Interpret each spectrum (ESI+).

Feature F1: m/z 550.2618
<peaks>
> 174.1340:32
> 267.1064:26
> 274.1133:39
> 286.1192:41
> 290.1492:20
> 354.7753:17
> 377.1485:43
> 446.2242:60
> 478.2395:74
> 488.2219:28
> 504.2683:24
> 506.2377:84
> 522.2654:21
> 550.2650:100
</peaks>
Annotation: Mass differences fit CO to 522.2654. Low-mass fragments fit 174.1340 C6H16N5O+. Retention 3.0 min.

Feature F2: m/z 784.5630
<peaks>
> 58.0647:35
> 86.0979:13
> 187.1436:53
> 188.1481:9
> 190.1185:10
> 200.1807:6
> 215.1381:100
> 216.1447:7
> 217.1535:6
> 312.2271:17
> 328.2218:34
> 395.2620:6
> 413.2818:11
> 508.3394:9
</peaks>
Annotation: Ion formula probably C38H74N9O8+. Retention 3.3 min.
Peak assignments: 508.3394 C27H46N3O6+ | 312.2271 C16H30N3O3+ | 217.1535 C10H21N2O3+ | 216.1447 C8H18N5O2+ | 215.1381 C10H19N2O3+ | 190.1185 C7H16N3O3+ | 187.1436 C9H19N2O2+ | 58.0647 C3H8N+

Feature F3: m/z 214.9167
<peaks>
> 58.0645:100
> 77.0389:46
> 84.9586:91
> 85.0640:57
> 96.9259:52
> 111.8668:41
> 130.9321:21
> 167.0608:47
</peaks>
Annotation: Likely inorganic or metal-containing ion. This scan alone may not settle the call. Retention 3.2 min.

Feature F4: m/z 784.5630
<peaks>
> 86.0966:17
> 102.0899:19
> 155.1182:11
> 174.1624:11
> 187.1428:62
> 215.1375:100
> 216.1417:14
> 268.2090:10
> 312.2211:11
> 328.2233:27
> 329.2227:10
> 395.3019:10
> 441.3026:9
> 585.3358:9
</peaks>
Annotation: Ion formula probably C38H74N9O8+. Retention 3.2 min.
Peak assignments: 585.3358 C25H45N8O8+ | 441.3026 C17H41N6O7+ | 329.2227 C20H29N2O2+ | 268.2090 C8H26N7O3+ | 155.1182 C8H15N2O+ | 86.0966 C5H12N+

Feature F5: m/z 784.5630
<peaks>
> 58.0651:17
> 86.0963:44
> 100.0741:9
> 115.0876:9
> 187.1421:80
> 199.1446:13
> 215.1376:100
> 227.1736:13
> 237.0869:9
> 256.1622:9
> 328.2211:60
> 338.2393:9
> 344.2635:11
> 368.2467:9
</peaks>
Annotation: Ion formula probably C38H74N9O8+. Retention 3.1 min.
Peak assignments: 199.1446 C10H19N2O2+ | 86.0963 C5H12N+ | 58.0651 C3H8N+

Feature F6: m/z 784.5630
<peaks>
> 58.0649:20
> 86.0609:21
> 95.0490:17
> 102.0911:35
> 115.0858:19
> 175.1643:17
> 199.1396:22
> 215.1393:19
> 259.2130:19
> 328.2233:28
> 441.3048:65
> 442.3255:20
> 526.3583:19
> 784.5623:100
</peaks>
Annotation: Low-mass fragments fit 115.0858 C5H11N2O+, 86.0609 C4H8NO+, 58.0649 C3H8N+. Retention 3.2 min.

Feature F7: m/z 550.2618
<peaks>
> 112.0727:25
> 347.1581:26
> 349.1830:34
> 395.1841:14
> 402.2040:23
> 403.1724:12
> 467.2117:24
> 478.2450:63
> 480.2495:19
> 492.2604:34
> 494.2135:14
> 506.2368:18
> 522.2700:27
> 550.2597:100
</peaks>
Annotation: Formula candidates: C26H41NNaO10+ (score 0.19, explains 87%). Retention 3.3 min.

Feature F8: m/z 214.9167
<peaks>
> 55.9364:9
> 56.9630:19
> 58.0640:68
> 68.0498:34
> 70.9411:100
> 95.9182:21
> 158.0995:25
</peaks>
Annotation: Likely inorganic or metal-containing ion. This scan alone may not settle the call. Retention 3.2 min.

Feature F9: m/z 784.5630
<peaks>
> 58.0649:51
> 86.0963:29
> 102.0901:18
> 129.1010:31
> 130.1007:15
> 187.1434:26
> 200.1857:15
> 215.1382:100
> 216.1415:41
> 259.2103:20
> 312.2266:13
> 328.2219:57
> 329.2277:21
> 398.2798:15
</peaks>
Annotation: Low-mass fragments fit 86.0963 C5H12N+, 58.0649 C3H8N+. Possible markers: 86.0963 (leucine or isoleucine immonium). Retention 3.0 min.

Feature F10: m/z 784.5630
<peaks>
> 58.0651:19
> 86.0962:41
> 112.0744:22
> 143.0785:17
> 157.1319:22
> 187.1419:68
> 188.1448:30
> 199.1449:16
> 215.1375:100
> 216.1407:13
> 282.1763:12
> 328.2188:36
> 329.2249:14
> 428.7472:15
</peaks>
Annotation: Ion formula probably C38H74N9O8+. Retention 3.2 min.
Peak assignments: 199.1449 C10H19N2O2+ | 86.0962 C5H12N+ | 58.0651 C3H8N+

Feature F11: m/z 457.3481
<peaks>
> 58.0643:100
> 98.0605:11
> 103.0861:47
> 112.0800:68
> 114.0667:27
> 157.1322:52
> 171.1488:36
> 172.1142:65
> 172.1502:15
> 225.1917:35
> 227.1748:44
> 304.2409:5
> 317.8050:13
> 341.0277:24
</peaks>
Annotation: Low-mass fragments fit 103.0861 C4H11N2O+, 98.0605 C5H8NO+, 58.0643 C3H8N+. Retention 3.4 min.

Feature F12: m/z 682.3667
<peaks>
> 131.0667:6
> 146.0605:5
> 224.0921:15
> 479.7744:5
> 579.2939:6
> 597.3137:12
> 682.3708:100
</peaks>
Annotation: Ion formula probably C35H53N3NaO9+. Retention 3.0 min.
Peak assignments: 682.3708 C35H53N3NaO9+ precursor | 224.0921 C11H14NO4+ | 146.0605 C9H8NO+

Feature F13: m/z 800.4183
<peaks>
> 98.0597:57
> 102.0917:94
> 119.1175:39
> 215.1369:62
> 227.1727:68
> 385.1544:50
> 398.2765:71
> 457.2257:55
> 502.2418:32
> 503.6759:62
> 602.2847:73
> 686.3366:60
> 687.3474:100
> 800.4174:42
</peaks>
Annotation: Low-mass fragments fit 119.1175 C5H15N2O+, 102.0917 C5H12NO+. Retention 3.1 min.

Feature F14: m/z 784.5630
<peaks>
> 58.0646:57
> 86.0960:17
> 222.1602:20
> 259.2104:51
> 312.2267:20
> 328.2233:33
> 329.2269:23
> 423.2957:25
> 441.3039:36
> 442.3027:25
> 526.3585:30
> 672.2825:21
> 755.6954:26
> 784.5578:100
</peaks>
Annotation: Low-mass fragments fit 86.0960 C5H12N+, 58.0646 C3H8N+. Possible markers: 86.0960 (leucine or isoleucine immonium). Retention 3.4 min.

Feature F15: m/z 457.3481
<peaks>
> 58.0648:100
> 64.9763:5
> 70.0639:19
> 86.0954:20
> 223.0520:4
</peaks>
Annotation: Low-mass fragments fit 86.0954 C5H12N+, 58.0648 C3H8N+. Possible markers: 86.0954 (leucine or isoleucine immonium). Retention 3.3 min.

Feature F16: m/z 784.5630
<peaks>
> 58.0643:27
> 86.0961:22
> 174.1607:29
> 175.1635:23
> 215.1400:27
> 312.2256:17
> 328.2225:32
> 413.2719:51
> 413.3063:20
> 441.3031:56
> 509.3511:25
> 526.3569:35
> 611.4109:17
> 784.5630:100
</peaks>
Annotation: Low-mass fragments fit 174.1607 C8H20N3O+, 86.0961 C5H12N+, 58.0643 C3H8N+. Possible markers: 86.0961 (leucine or isoleucine immonium). Retention 2.9 min.

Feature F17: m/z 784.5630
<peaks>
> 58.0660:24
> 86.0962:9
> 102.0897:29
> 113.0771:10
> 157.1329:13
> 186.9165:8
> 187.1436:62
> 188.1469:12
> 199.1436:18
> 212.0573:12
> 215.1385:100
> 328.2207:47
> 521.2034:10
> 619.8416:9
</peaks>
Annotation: Ion formula probably C38H74N9O8+. Retention 3.4 min.
Peak assignments: 215.1385 C10H19N2O3+ | 212.0573 C10H6N5O+ | 199.1436 C10H19N2O2+ | 187.1436 C9H19N2O2+ | 157.1329 C8H17N2O+ | 86.0962 C5H12N+ | 58.0660 C3H8N+

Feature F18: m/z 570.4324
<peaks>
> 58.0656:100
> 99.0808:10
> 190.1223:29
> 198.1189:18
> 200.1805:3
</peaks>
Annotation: Low-mass fragments fit 99.0808 C6H11O+, 58.0656 C3H8N+. Retention 3.2 min.

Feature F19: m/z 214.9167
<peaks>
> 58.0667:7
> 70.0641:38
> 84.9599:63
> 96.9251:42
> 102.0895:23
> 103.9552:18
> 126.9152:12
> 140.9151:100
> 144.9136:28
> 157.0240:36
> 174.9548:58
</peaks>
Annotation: Likely inorganic or metal-containing ion. Retention 3.1 min.

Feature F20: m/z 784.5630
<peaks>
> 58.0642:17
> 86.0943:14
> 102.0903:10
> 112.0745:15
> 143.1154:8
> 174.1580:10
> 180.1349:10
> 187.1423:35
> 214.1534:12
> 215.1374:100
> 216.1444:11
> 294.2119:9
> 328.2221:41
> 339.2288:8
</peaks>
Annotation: Ion formula probably C38H74N9O8+. Retention 2.9 min.
Peak assignments: 216.1444 C8H18N5O2+ | 180.1349 C6H18N3O3+ | 102.0903 C5H12NO+ | 58.0642 C3H8N+

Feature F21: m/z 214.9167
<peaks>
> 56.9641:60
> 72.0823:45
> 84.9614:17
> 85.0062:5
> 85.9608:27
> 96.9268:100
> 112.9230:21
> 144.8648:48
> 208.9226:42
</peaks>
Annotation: Likely inorganic or metal-containing ion. Retention 3.2 min.

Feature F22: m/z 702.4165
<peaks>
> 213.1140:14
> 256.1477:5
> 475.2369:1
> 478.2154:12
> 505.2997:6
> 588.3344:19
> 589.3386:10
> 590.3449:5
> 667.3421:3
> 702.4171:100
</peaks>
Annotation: Not annotated. Retention 3.4 min.

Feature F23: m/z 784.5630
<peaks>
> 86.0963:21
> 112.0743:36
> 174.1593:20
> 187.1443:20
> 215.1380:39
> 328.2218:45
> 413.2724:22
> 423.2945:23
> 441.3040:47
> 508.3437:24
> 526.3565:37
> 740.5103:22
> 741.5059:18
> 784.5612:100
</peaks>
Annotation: Low-mass fragments fit 174.1593 C8H20N3O+, 86.0963 C5H12N+. Possible markers: 86.0963 (leucine or isoleucine immonium). Retention 3.0 min.

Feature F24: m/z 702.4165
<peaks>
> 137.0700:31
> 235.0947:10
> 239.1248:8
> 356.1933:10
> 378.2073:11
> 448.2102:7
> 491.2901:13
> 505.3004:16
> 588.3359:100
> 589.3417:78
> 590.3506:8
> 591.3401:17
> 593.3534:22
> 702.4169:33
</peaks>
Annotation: Unknown. Retention 3.4 min.

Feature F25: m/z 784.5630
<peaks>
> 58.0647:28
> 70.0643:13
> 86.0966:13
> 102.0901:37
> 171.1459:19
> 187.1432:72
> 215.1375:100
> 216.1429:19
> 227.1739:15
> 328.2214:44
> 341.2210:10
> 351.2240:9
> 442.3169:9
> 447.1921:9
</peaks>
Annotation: Ion formula probably C38H74N9O8+. Retention 3.2 min.
Peak assignments: 447.1921 C15H27N8O8+ | 442.3169 C24H44NO6+ | 187.1432 C9H19N2O2+ | 86.0966 C5H12N+ | 70.0643 C4H8N+ | 58.0647 C3H8N+

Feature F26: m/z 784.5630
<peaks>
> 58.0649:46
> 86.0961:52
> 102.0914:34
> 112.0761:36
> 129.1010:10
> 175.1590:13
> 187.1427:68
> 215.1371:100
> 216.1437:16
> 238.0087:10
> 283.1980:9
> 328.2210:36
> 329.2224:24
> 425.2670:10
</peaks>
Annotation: Ion formula probably C38H74N9O8+. Retention 2.9 min.
Peak assignments: 329.2224 C20H29N2O2+ | 112.0761 C6H10NO+ | 102.0914 C5H12NO+ | 86.0961 C5H12N+ | 58.0649 C3H8N+

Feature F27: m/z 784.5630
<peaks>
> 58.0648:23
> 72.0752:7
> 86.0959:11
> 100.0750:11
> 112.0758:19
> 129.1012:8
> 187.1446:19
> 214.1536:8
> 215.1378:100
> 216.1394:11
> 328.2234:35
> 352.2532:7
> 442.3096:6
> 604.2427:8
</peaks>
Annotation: Ion formula probably C38H74N9O8+. Retention 3.0 min.
Peak assignments: 215.1378 C10H19N2O3+ | 187.1446 C9H19N2O2+ | 129.1012 C6H13N2O+ | 112.0758 C6H10NO+ | 100.0750 C5H10NO+ | 86.0959 C5H12N+ | 58.0648 C3H8N+

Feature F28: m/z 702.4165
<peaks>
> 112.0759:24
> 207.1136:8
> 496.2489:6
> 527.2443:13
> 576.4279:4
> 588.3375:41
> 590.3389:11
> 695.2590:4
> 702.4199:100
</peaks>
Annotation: Low-mass fragments fit 112.0759 C6H10NO+. Retention 3.4 min.

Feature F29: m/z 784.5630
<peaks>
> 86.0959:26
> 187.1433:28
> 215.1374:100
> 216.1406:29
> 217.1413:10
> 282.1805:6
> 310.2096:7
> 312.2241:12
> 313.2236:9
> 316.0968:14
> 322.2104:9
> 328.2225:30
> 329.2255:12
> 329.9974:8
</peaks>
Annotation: Ion formula probably C38H74N9O8+. Retention 3.0 min.
Peak assignments: 313.2236 C15H29N4O3+ | 282.1805 C14H24N3O3+ | 187.1433 C9H19N2O2+ | 86.0959 C5H12N+

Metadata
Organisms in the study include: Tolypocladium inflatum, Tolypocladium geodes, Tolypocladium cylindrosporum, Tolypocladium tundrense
Acquired on: 6545 Q-TOF LC/MS
Preparation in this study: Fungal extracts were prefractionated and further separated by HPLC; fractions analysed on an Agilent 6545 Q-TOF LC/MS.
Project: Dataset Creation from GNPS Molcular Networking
Tags: fungi, peptaibols, peptaibiotics, tolypocladamide
Accession: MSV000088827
